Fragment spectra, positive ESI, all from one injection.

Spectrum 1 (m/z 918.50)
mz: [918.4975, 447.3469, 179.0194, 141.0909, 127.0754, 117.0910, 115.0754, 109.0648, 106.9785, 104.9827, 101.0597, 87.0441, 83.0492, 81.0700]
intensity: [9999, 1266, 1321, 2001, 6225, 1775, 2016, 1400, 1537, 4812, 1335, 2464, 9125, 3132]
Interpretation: Fragments with one fitting formula: 141.0909 C8H13O2+, 127.0754 C7H11O2+, 117.0910 C6H13O2+, 115.0754 C6H11O2+, 109.0648 C7H9O+, 101.0597 C5H9O2+, 87.0441 C4H7O2+, 83.0492 C5H7O+, 81.0700 C6H9+. No confident formula. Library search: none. Observed at 9.9 min.

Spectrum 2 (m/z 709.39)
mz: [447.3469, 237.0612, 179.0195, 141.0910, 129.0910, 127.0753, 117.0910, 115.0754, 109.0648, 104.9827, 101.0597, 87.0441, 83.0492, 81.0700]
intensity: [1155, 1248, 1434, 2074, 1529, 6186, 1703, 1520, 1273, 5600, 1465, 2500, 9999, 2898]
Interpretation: Fragments with one fitting formula: 141.0910 C8H13O2+, 129.0910 C7H13O2+, 127.0753 C7H11O2+, 117.0910 C6H13O2+, 115.0754 C6H11O2+, 109.0648 C7H9O+, 101.0597 C5H9O2+, 87.0441 C4H7O2+, 83.0492 C5H7O+, 81.0700 C6H9+. No confident formula. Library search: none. Observed at 9.8 min.

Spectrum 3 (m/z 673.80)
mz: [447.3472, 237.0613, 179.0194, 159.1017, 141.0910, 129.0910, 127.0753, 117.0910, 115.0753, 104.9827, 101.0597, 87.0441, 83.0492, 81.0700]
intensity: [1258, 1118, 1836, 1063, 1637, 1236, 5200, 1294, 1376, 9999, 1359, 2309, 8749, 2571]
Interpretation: Fragments with one fitting formula: 159.1017 C8H15O3+, 141.0910 C8H13O2+, 129.0910 C7H13O2+, 127.0753 C7H11O2+, 117.0910 C6H13O2+, 115.0753 C6H11O2+, 101.0597 C5H9O2+, 87.0441 C4H7O2+, 83.0492 C5H7O+, 81.0700 C6H9+. No confident formula. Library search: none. Observed at 9.7 min.

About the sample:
Source given for the study: environmental samples
Acquired on: Q Exactive
Preparation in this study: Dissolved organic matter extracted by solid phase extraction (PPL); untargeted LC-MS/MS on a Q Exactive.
Extract: solid phase extraction PPL
Setting: coral reef incubation experiment
Material: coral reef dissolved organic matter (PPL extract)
Title: Coral reef DOM - REACTOME Hawaii 2017
Keywords: Coral, Incubation, Marine DOM
Accession: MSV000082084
